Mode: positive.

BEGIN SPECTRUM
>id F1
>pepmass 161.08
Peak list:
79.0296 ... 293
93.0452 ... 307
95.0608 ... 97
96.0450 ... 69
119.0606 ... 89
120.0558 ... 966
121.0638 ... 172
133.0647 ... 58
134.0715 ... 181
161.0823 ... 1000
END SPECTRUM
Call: Fragments with one fitting formula: 96.0450 C5H6NO+, 95.0608 C5H7N2+. It comes off at 636 s.

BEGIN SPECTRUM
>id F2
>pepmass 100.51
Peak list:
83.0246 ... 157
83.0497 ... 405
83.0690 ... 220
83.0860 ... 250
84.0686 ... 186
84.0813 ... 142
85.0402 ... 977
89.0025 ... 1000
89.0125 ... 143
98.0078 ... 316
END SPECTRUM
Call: Not annotated. It comes off at 634 s.

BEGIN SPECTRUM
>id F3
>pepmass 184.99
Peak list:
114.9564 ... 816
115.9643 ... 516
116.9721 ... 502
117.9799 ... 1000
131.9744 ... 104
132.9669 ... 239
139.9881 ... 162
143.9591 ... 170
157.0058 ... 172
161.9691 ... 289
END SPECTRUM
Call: Likely inorganic or metal-containing ion. Confidence 0.80. It comes off at 634 s.

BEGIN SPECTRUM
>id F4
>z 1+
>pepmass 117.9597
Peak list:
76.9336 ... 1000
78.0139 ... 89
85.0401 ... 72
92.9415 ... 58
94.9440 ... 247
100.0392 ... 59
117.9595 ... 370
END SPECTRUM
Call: Likely inorganic or metal-containing ion. A better scan would help confirm this. Confidence 0.72. It comes off at 636 s.

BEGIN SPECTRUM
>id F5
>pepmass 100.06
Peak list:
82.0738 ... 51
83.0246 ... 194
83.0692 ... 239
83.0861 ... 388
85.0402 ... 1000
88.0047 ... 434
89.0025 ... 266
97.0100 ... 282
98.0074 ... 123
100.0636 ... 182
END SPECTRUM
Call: No confident match or formula. It comes off at 635 s.

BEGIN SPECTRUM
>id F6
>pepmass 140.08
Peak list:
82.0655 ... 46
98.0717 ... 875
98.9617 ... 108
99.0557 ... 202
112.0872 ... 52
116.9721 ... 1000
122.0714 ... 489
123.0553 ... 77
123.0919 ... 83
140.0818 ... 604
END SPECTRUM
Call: Unassigned. It comes off at 636 s.

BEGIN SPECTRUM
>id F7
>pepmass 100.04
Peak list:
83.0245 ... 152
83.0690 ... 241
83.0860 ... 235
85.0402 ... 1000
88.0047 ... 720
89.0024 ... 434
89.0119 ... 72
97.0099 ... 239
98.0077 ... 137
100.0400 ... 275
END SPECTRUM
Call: Not annotated. It comes off at 635 s.

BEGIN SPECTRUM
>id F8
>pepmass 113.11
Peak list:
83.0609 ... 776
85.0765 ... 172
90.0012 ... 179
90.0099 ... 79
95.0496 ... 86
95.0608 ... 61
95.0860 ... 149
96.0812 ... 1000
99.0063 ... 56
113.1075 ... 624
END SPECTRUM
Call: Not annotated. It comes off at 634 s.

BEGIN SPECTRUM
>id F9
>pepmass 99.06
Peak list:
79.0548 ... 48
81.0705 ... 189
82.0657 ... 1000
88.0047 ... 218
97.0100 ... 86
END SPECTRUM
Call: Unknown. It comes off at 635 s.

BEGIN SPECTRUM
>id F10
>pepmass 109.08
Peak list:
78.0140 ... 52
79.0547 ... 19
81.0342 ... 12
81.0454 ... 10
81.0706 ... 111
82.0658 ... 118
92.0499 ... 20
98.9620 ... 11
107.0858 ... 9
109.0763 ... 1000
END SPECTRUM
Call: Unknown. It comes off at 634 s.

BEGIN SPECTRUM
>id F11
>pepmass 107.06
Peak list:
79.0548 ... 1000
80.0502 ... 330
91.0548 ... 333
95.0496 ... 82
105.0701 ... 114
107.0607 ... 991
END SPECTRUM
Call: Fragments with one fitting formula: 80.0502 C5H6N+, 79.0548 C6H7+. It comes off at 637 s.

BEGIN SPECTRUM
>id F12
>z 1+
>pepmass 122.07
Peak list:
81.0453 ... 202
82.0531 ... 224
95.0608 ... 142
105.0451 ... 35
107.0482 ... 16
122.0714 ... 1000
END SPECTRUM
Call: Fragments with one fitting formula: 95.0608 C5H7N2+, 81.0453 C4H5N2+. It comes off at 635 s.

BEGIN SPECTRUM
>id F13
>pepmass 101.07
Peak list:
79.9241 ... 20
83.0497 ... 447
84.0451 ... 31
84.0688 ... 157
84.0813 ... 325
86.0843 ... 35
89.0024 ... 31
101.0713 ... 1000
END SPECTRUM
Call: Fragments with one fitting formula: 84.0451 C4H6NO+. It comes off at 635 s.

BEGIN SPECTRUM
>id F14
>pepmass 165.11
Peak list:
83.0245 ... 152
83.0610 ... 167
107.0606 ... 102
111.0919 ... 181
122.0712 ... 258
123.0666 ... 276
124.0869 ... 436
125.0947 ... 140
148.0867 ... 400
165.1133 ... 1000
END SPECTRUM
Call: Fragments with one fitting formula: 111.0919 C6H11N2+, 83.0610 C4H7N2+. It comes off at 634 s.

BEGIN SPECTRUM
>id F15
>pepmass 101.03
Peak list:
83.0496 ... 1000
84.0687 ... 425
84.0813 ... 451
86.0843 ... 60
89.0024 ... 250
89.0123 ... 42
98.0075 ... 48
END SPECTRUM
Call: No confident match or formula. It comes off at 635 s.

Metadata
Instrument: Q Exactive
Run type: standard
Material: mixture of 137 standard compounds
Dose: 10 uM
Method: Q Exactive
Project: 137 Standarts QE No Background
